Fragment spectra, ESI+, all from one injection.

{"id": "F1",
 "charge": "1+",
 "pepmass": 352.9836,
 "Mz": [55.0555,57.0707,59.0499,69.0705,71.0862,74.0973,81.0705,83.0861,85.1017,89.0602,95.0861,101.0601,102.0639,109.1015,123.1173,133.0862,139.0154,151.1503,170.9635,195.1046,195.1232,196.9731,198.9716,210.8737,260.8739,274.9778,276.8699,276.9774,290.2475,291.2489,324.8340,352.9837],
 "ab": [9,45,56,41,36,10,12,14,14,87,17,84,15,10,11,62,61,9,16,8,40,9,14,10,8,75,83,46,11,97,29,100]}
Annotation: Low-mass fragments fit 133.0862 C6H13O3+, 123.1173 C9H15+, 109.1015 C8H13+, 101.0601 C5H9O2+, 95.0861 C7H11+, 89.0602 C4H9O2+, 85.1017 C6H13+, 83.0861 C6H11+, 81.0705 C6H9+, 71.0862 C5H11+, 69.0705 C5H9+, 59.0499 C3H7O+. Possible markers: 133.0862 (polyethylene glycol unit), 89.0602 (polyethylene glycol unit). Formula: undetermined. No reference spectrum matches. It comes off at 14.1 min.

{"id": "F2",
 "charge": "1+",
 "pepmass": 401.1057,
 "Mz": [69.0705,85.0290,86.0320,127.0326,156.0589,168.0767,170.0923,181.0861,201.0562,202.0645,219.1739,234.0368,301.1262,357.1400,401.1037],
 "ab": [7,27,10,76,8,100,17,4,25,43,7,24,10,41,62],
 "ion": ["C5H9+","C4H5O2+","","C5H7N2S+","C6H10N3S+","C7H10N3O2+","C7H12N3O2+","","","C7H12N3O2S+","","C7H12N3O2S2+","C11H21N6S2+ (C3O4 lost)","","precursor"]}
Annotation: Best ion formula, uncertain: C14H21N6O4S2+. (p = 0.54). It comes off at 14.1 min.
Ranked candidates for C14H20N6O4S2 [M+H]+: 0.45 ovothiol A disulfide, Cn1cnc(SSc2ncn(C)c2CC(N)C(=O)O)c1CC(N)C(=O)O; 0.55 something else

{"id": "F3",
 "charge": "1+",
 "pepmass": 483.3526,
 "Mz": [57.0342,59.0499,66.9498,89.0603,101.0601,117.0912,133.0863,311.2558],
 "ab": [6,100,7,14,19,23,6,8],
 "ion": ["C3H5O+","C3H7O+","","C4H9O2+","C5H9O2+","C6H13O2+","C6H13O3+",""]}
Annotation: Tentatively PPG (8), CC(O)COC(C)COC(C)COC(C)COC(C)COC(C)COC(C)COC(C)CO (C24H50O9, [M+H]+). (p = 0.57). It comes off at 14.1 min.
Ranked candidates for C24H50O9 [M+H]+: 0.57 PPG (8), CC(O)COC(C)COC(C)COC(C)COC(C)COC(C)COC(C)COC(C)CO; 0.43 something else

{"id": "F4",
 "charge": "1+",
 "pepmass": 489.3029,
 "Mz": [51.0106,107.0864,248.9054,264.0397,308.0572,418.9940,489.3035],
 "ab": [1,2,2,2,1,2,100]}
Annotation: Ion formula C23H46NaO9+; adduct and structure open. This ion alone may not settle the call. It comes off at 14.1 min.

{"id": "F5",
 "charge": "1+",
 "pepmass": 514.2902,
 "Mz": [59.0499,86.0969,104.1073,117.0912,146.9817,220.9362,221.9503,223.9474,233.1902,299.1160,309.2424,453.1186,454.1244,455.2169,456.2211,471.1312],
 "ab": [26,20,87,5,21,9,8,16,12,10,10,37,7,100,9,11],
 "ion": ["C3H7O+","C5H12N+","C5H14NO+","C6H13O2+","C2H5NaO4P+","","","","C16H25O+","","C19H33O3+","","","C21H37NaO7P+ (C3H9N lost)","",""]}
Annotation: C24H46NNaO7P+; most likely C24H46NO7P as [M+Na]+. No structure assigned. Class: Glycerophospholipids. (p = 0.81). It comes off at 14.1 min.

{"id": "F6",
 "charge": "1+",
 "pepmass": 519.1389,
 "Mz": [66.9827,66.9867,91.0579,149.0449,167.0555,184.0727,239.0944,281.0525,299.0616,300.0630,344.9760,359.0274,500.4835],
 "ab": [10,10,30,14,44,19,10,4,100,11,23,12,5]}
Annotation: Reads as siloxane background ion. (p = 0.95). It comes off at 14.1 min.

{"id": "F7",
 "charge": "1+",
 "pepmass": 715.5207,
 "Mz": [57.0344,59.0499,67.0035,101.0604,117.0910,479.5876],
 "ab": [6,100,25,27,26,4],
 "ion": ["C3H5O+","C3H7O+","H3O4+","C5H9O2+","C6H13O2+",""]}
Annotation: Likely PPG (12), CC(O)COC(C)COC(C)COC(C)COC(C)COC(C)COC(C)COC(C)COC(C)COC(C)COC(C)COC(C)CO (C36H74O13, [M+H]+). (p = 0.88). It comes off at 14.2 min.
Ranked candidates for C36H74O13 [M+H]+: 0.88 PPG (12), CC(O)COC(C)COC(C)COC(C)COC(C)COC(C)COC(C)COC(C)COC(C)COC(C)COC(C)COC(C)CO; 0.12 something else

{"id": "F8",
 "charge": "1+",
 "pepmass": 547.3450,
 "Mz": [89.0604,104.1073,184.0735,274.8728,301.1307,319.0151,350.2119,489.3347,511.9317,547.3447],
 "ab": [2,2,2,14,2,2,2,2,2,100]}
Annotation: Best ion formula, uncertain: C26H52NaO10+. This ion alone may not settle the call. It comes off at 14.2 min.

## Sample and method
Sample origin: Bathymodiolus childressi
Acquired on: Q Exactive
Preparation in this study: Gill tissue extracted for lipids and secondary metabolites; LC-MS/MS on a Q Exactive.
This injection: material: gill tissue
Dataset: Bathymodiolus comp
